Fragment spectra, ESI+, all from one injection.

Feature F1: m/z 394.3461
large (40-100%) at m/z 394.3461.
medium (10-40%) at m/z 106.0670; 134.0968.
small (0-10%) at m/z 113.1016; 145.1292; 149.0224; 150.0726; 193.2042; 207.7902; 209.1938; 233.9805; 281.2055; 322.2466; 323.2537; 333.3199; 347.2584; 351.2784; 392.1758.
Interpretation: Ion formula probably C28H44N+. This scan alone may not settle the call. It comes off at 174 s.

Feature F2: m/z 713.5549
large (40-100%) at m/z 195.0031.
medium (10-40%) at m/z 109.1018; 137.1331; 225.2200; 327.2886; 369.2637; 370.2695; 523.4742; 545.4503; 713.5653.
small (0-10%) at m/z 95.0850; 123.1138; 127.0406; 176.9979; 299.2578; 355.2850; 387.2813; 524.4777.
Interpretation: Fragments with one fitting formula: 137.1331 C10H17+, 109.1018 C8H13+. It comes off at 187 s.

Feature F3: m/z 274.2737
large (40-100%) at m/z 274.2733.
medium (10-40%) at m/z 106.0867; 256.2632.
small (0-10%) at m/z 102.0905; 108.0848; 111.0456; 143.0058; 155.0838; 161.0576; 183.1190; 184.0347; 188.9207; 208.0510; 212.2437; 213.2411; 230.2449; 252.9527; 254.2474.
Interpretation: Ion formula probably C16H36NO2+. It comes off at 360 s.

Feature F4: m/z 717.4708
large (40-100%) at m/z 195.0020 [C3H9NaO6P+].
medium (10-40%) at m/z 207.2119 [C15H27+]; 545.4524; 717.4694 [C36H71NaO10P+ (precursor)].
small (0-10%) at m/z 107.0890; 196.0050; 208.2117; 232.9115; 242.9186; 245.1451; 315.0119; 367.8683; 372.2849; 375.2325; 511.1961; 523.4719; 563.4661; 570.7601.
Interpretation: Ion formula probably C36H71NaO10P+. It comes off at 372 s.

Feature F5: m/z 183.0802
large (40-100%) at m/z 105.0330 [C7H5O+ (C6H6 lost)].
medium (10-40%) at m/z 106.0383.
small (0-10%) at m/z 53.9882; 95.0788; 97.9693; 101.9456; 102.9476; 102.9637; 104.9072; 116.9676; 121.0300; 124.9762; 137.0570; 146.0284; 150.9698; 152.0586; 156.0058; 169.0517.
Interpretation: C13H11O+; most likely C13H10O as [M+H]+. No structure assigned. It comes off at 376 s.
Possible structures for C13H10O [M+H]+ (probability): Benzophenone, O=C(c1ccccc1)c1ccccc1 0.44; 2-cyclopenta-2,4-dien-1-ylidene-1-phenylethanone, O=C(C=C1C=CC=C1)c1ccccc1 0.04; Atractylodin, CC=CC#CC#CC=Cc1ccco1 0.04; something else 0.48

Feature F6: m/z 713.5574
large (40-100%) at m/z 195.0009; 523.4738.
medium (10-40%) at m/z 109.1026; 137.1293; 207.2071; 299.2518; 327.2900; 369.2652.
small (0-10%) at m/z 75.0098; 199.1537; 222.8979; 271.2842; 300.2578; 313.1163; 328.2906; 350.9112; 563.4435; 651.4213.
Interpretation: Fragments with one fitting formula: 109.1026 C8H13+. It comes off at 384 s.

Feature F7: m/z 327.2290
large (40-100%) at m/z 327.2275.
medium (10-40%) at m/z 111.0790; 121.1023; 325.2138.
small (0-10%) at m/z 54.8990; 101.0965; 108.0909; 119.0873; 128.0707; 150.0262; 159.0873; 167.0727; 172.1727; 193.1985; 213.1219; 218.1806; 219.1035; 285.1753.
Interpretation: The ion is C20H32NaO2+. Another ion of the same compound would help confirm this. It comes off at 399 s.

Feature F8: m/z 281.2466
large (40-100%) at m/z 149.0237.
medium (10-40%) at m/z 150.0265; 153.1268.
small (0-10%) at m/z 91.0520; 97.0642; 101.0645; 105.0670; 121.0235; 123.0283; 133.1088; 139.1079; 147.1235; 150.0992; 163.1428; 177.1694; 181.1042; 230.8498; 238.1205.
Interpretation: Unassigned. It comes off at 400 s.

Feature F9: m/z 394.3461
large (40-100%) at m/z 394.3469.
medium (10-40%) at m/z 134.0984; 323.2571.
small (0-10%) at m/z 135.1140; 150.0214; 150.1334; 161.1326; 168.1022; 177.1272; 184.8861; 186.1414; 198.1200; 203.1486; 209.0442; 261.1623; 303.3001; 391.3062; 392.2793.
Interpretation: Ion formula probably C28H44N+. This scan alone may not settle the call. It comes off at 415 s.

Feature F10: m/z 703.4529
large (40-100%) at m/z 195.0021 [C3H9NaO6P+].
medium (10-40%) at m/z 125.1364; 158.0861; 159.0849; 255.1071; 277.1435; 279.1492; 284.8120; 298.8542; 347.7794; 401.2076 [C18H35NaO6P+]; 440.2621; 482.7623; 509.4574; 510.4562; 535.5020; 617.2703; 703.4482 [C35H69NaO10P+ (precursor)].
Interpretation: Ion formula probably C35H69NaO10P+. It comes off at 426 s.

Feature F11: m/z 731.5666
large (40-100%) at m/z 145.0493 [C6H9O4+]; 369.2631 [C21H37O5+]; 387.2729.
medium (10-40%) at m/z 109.0279 [C6H5O2+]; 111.1141; 123.1175 [C9H15+]; 127.0398 [C6H7O3+]; 137.1327 [C10H17+]; 151.1461; 195.0026; 207.2096 [C15H27+]; 225.2188 [C15H29O+]; 243.2292 [C15H31O2+]; 299.2500; 327.2879 [C20H39O3+]; 328.2996; 370.2650; 371.2689.
Interpretation: Ion formula probably C41H79O10+. It comes off at 433 s.

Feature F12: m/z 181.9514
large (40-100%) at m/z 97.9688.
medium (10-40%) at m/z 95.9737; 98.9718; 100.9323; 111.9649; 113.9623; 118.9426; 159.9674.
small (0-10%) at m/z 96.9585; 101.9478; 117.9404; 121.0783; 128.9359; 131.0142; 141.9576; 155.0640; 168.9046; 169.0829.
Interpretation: Likely inorganic or metal-containing ion. This scan alone may not settle the call. It comes off at 537 s.

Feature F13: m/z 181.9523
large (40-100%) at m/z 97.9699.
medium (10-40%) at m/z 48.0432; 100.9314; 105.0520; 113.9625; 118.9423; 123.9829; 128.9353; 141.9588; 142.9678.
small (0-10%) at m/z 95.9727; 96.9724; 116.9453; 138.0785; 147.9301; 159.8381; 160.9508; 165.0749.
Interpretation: Likely inorganic or metal-containing ion. This scan alone may not settle the call. It comes off at 548 s.

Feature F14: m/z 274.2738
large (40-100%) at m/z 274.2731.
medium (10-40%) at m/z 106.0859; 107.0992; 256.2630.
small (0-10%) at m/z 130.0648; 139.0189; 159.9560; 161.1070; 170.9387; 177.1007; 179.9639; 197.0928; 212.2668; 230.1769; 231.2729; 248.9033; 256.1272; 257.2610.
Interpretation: Ion formula probably C16H36NO2+. It comes off at 600 s.

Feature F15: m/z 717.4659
large (40-100%) at m/z 195.0034.
medium (10-40%) at m/z 193.0468; 270.9605; 523.4736; 542.1868; 717.4584.
small (0-10%) at m/z 164.0447; 318.0251; 324.1909; 326.2342; 339.1996; 351.0533; 399.3070; 401.2260 [C17H38O8P+]; 458.9717; 493.2709; 608.7858; 613.3064.
Interpretation: Ion formula probably C36H71NaO10P+. It comes off at 609 s.

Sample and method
Acquired on: maXis
Study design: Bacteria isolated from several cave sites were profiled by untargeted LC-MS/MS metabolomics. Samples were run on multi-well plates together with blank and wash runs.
Run type: blank
Dataset: Cave Bacteria Metabolic Profiling
